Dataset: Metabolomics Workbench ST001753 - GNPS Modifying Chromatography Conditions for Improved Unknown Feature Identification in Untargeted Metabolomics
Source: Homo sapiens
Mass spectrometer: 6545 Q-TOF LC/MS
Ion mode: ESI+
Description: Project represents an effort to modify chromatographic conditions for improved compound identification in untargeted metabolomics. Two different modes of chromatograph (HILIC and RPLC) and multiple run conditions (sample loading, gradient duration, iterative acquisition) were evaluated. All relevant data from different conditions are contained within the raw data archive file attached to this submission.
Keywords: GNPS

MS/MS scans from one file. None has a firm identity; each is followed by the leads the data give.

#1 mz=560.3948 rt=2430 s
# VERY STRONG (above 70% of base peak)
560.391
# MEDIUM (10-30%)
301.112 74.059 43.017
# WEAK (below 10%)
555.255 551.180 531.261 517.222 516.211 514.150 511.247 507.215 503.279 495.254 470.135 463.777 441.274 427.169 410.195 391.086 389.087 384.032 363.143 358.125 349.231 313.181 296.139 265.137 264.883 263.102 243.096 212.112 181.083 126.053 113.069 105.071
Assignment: Low-mass fragments fit 105.071 C8H9+, 74.059 C3H8NO+, 43.017 C2H3O+.

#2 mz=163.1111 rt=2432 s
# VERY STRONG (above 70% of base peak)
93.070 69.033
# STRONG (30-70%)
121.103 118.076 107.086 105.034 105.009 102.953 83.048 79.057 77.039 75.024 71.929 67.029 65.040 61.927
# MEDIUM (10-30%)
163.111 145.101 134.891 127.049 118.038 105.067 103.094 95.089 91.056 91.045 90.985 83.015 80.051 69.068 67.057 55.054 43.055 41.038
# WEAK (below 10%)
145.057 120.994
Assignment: Ion formula C11H15O+; adduct and structure open. Much of the strong signal is not assigned to this ion.

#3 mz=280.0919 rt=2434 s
# VERY STRONG (above 70% of base peak)
221.017 [C5H11NaO6P+ (loss of C3H9N)] 104.108 [C5H14NO+]
# MEDIUM (10-30%)
252.175 235.177 187.023 176.991 [C3H7NaO5P+] 129.070 86.100 84.956 68.058 57.072
# WEAK (below 10%)
280.091 [C8H20NNaO6P+ (precursor)] 165.055 161.003 146.983 [C4H4O4P+] 127.865 126.945 105.030 85.028 [C4H5O2+]
Assignment: [M+Na]+ of C8H20NO6P; best candidate, uncertain: Glycero-3-phosphocholine, C[N+](C)(C)CCOP(=O)([O-])OCC(O)CO. Likely class: Glycerophospholipids. Estimated probability 0.62.
Chance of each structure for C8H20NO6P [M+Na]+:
Glycero-3-phosphocholine, C[N+](C)(C)CCOP(=O)([O-])OCC(O)CO 0.62
beta-glycerylphosphocholine, C[N+](C)(C)CCOP(=O)([O-])OC(CO)CO 0.12
none of these 0.26

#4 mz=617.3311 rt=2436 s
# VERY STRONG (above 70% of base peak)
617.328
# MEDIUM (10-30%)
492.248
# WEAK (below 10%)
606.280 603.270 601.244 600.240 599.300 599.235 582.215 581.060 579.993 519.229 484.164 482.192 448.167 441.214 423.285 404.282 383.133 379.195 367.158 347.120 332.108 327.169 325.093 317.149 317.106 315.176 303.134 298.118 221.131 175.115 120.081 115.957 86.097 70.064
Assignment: Low-mass fragments fit 120.081 C8H10N+, 86.097 C5H12N+, 70.064 C4H8N+. Possible markers: 120.081 (phenylalanine immonium), 86.097 (leucine or isoleucine immonium), 70.064 (proline immonium).

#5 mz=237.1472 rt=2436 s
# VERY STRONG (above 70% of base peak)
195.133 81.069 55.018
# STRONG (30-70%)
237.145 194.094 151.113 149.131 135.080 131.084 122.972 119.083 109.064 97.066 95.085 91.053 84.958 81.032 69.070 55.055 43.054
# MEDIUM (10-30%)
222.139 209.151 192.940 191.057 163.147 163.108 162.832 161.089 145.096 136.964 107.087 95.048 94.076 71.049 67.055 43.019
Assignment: Precursor loses C2H2O3 to 163.147. Low-mass fragments fit 163.147 C12H19+, 95.085 C7H11+, 69.070 C5H9+, 67.055 C5H7+, 55.055 C4H7+, 55.018 C3H3O+, 43.054 C3H7+, 43.019 C2H3O+.

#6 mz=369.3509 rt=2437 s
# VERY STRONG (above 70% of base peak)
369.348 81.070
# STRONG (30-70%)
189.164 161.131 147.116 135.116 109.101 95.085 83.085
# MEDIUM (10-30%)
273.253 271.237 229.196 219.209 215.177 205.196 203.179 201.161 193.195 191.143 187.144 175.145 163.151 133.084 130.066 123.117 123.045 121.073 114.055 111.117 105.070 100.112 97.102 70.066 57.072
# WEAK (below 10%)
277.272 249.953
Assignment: Low-mass fragments fit 147.116 C11H15+, 135.116 C10H15+, 123.117 C9H15+, 123.045 C7H7O2+, 114.055 C5H8NO2+, 111.117 C8H15+, 109.101 C8H13+, 105.070 C8H9+, 100.112 C6H14N+, 95.085 C7H11+, 83.085 C6H11+, 81.070 C6H9+, 70.066 C4H8N+. Possible markers: 70.066 (proline immonium).

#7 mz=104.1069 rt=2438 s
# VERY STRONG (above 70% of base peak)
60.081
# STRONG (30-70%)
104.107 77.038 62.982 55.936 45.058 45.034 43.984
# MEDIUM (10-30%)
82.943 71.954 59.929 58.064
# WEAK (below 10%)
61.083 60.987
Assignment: Likely Choline, C[N+](C)(C)CCO (C5H14NO, [M]+).

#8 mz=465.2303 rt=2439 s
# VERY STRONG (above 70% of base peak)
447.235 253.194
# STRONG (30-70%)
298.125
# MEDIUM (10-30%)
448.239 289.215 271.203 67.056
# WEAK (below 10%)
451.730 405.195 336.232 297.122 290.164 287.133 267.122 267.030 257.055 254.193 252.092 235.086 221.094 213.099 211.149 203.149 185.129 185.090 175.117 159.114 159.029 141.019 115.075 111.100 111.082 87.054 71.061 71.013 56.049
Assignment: Low-mass fragments fit 71.061 C3H7N2+, 71.013 C3H3O2+, 56.049 C3H6N+.
